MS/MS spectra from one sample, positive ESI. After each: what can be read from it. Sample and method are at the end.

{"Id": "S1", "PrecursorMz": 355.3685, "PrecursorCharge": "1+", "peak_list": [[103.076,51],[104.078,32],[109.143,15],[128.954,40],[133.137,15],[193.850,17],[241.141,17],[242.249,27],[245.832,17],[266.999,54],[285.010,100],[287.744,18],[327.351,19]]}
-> Reads as siloxane background ion. Estimated probability 0.95. Retention time: 1904 s.

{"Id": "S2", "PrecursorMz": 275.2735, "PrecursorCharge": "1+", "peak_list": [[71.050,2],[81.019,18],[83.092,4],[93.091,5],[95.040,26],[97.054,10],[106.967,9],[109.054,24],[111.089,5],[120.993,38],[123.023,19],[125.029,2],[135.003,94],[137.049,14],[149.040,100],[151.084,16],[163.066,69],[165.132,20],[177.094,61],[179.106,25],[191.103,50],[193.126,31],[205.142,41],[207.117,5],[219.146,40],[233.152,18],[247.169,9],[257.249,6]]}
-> Composition C20H35+; not identified further. This scan alone may not settle the call. Much of the strong signal is not assigned to this ion. Retention time: 1804 s.

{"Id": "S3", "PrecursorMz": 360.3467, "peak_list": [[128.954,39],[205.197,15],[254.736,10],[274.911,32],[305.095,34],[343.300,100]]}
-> Ion formula probably C21H46NO3+. This scan alone may not settle the call. Retention time: 1761 s.

{"Id": "S4", "PrecursorMz": 324.3265, "peak_list": [[95.085,3,"C7H11+"],[97.101,5,"C7H13+"],[109.101,3,"C8H13+"],[111.117,3,"C8H15+"],[114.091,4,"C6H12NO+"],[121.101,2,"C9H13+"],[128.107,5,"C7H14NO+"],[135.117,3,"C10H15+"],[139.112,2,"C9H15O+"],[142.123,5,"C8H16NO+"],[149.133,4,"C11H17+"],[153.128,2,"C10H17O+"],[156.139,5,"C9H18NO+"],[163.148,4,"C12H19+"],[167.144,2,"C11H19O+"],[170.154,4,"C10H20NO+"],[177.164,3,"C13H21+"],[184.170,5,"C11H22NO+"],[198.185,3,"C12H24NO+"],[212.202,4,"C13H26NO+"],[219.211,2],[226.217,4,"C14H28NO+"],[240.233,3,"C15H30NO+"],[254.248,4,"C16H32NO+"],[268.264,3,"C17H34NO+"],[289.290,16,"C21H37+"],[307.300,20,"C21H39O+"],[324.327,100,"C21H42NO+ (precursor)"]]}
-> Likely the lipid FA 21:1 amide (C21H41NO, [M+H]+). Estimated probability 0.73. Retention time: 1917 s.

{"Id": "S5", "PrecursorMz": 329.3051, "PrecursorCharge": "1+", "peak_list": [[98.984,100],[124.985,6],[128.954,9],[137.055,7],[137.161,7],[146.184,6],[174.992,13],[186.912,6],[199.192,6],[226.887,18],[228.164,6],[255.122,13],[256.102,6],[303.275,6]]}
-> Composition C20H41O3+; not identified further. This scan alone may not settle the call. Retention time: 1911 s.

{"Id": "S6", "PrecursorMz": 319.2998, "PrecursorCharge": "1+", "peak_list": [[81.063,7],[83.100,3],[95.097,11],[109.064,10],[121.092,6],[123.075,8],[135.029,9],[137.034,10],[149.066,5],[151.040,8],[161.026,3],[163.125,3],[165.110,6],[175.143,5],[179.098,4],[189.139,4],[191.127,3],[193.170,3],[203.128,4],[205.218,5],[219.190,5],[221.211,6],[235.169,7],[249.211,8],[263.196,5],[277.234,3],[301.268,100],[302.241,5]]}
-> Ion formula probably C22H39O+. This scan alone may not settle the call. Much of the strong signal is not assigned to this ion. Retention time: 1910 s.

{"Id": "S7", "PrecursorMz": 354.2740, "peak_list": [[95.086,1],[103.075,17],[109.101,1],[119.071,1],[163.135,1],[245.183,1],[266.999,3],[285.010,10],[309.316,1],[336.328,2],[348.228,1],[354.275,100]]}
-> By mass alone: 119.071 C5H11O3+, 103.075 C5H11O2+. Retention time: 1830 s.

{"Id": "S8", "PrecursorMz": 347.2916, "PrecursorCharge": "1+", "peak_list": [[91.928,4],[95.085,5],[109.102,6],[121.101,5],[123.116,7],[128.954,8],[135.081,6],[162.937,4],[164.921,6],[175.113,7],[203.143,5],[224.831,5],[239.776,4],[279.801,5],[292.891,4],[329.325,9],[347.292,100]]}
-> Composition C21H40NaO2+; not identified further. This ion alone may not settle the call. Retention time: 1952 s.

{"Id": "S9", "PrecursorMz": 750.4462, "PrecursorCharge": "1+", "peak_list": [[102.063,1],[152.007,3,"C3H3N3NaO3+"],[184.073,1],[185.095,1,"C11H14NaO+"],[219.175,5,"C15H23O+"],[241.156,2,"C15H22NaO+"],[314.111,18,"C14H17N3NaO4+"],[370.174,7,"C18H25N3NaO4+"],[532.279,19,"C29H39N3NaO5+"],[588.339,1],[610.978,1],[750.445,100,"C44H61N3NaO6+ (precursor)"]]}
-> Ion C44H61N3NaO6+, likely [M+Na]+ of C44H61N3O6; structure open. Estimated probability 0.86. Retention time: 1919 s.
Structure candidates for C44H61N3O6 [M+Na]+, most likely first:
  CC(C)(C)c1cc(Cn2c(=O)n(Cc3cc(C(C)(C)C)c(O)c(C(C)(C)C)c3)c(=O)n(Cc3cc(C(C)(C)C)c(O)c(C(C)(C)C)c3)c2=O)ccc1O (24%)
  CCCCc1cc(O)ccc1Cn1c(=O)n(Cc2cc(CCCC)c(O)c(CCCC)c2)c(=O)n(Cc2cc(CCCC)c(O)c(CCCC)c2)c1=O (3%)
  other (73%)

{"Id": "S10", "PrecursorMz": 457.2139, "PrecursorCharge": "1+", "peak_list": [[142.066,1],[170.072,2],[196.088,2],[210.103,3],[211.111,1],[246.103,100,"C16H12N3+"],[247.111,15,"C16H13N3+•"],[337.145,3],[351.161,1],[352.169,2],[365.164,1],[440.188,8,"C29H22N5+"],[441.187,2],[442.190,11,"C28H22N6+•"],[457.214,34,"C29H25N6+ (precursor)"]]}
-> [M+H]+ of C29H24N6; best candidate, uncertain: Sudan Black B, CC1(C)Nc2cccc3c(N=Nc4ccc(N=Nc5ccccc5)c5ccccc45)ccc(c23)N1. Estimated probability 0.68. Retention time: 1849 s.
Structure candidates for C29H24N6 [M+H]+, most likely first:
  Sudan Black B, CC1(C)Nc2cccc3c(N=Nc4ccc(N=Nc5ccccc5)c5ccccc45)ccc(c23)N1 (68%)
  CC1(C)Nc2cccc3ccc(N=Nc4ccc(N=Nc5ccccc5)c5ccccc45)c(c23)N1 (8%)
  other (24%)

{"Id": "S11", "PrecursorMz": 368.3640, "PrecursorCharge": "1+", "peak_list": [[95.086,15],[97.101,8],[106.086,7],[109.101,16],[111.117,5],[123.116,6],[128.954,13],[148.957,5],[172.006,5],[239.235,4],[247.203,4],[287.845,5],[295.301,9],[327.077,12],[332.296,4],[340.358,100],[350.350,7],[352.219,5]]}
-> By mass alone: 111.117 C8H15+, 109.101 C8H13+, 106.086 C4H12NO2+, 97.101 C7H13+, 95.086 C7H11+. Tentative formulas, best first: C22H46N3O+ (score 0.28, explains 45%). Retention time: 1813 s.

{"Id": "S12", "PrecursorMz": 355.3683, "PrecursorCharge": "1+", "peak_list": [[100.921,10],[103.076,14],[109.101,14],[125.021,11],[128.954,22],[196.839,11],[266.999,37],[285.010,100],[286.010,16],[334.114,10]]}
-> Reads as siloxane background ion. Estimated probability 0.95. Retention time: 1804 s.

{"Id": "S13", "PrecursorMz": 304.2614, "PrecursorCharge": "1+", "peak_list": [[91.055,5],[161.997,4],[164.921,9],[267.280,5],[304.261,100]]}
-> Composition C18H35NNaO+; not identified further. This ion alone may not settle the call. Retention time: 1894 s.

{"Id": "S14", "PrecursorMz": 320.2922, "PrecursorCharge": "1+", "peak_list": [[95.085,11,"C7H11+"],[96.088,2],[109.101,9,"C8H13+"],[110.104,3],[111.116,1,"C8H15+"],[121.101,3,"C9H13+"],[123.117,9,"C9H15+"],[124.120,3],[128.954,10],[131.859,1],[135.117,2,"C10H15+"],[136.120,1],[137.133,4,"C10H17+"],[138.136,1],[149.133,1,"C11H17+"],[151.148,2,"C11H19+"],[165.165,1],[234.919,2],[235.207,1],[249.224,1],[263.239,1],[264.244,1],[301.291,4],[302.293,7],[320.293,100,"C19H39NNaO+ (precursor)"]]}
-> Ion formula probably C19H39NNaO+. This ion alone may not settle the call. Estimated probability 0.88. Retention time: 1908 s.

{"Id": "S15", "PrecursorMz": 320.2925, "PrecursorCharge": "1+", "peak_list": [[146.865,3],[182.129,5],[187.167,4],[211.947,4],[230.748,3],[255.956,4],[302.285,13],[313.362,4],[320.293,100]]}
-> Ion formula probably C19H39NNaO+. This ion alone may not settle the call. Retention time: 1844 s.

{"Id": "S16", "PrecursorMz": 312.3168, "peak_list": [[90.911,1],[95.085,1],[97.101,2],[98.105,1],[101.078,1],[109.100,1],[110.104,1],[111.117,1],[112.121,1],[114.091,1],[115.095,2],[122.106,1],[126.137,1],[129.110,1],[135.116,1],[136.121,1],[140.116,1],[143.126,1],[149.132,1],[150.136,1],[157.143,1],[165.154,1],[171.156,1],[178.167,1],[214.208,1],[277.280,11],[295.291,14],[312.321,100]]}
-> Mass differences fit NH3 to 295.291, H2O + NH3 to 277.280. By mass alone: 111.117 C8H15+, 97.101 C7H13+, 95.085 C7H11+. Retention time: 1801 s.

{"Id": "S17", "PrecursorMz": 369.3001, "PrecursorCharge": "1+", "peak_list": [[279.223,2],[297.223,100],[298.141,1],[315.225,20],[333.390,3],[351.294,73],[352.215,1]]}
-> Ion formula probably C22H41O4+. Much of the strong signal is not assigned to this ion. Retention time: 1884 s.

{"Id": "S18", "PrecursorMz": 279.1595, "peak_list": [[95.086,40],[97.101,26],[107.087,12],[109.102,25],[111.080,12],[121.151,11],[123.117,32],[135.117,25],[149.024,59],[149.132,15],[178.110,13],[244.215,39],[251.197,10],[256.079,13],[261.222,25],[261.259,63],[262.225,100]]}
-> Ion C16H23O4+, likely [M+H]+ of C16H22O4; structure open. Retention time: 1750 s.

{"Id": "S19", "PrecursorMz": 261.1487, "PrecursorCharge": "1+", "peak_list": [[92.927,30],[107.085,44,"C8H11+"],[135.080,99,"C9H11O+"],[135.117,100,"C10H15+"],[149.133,56,"C11H17+"],[161.131,31],[243.210,97]]}
-> Ion formula probably C16H21O3+. Estimated probability 0.81. Retention time: 1941 s.

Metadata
Source: Homo sapiens
Acquired on: LTQ Orbitrap Velos
Run details: material: Calu-3 2B4 cells; time: 24 hours; method: lipidomics, positive mode; treatment: MERS-CoV delta16 mutant infection
Study: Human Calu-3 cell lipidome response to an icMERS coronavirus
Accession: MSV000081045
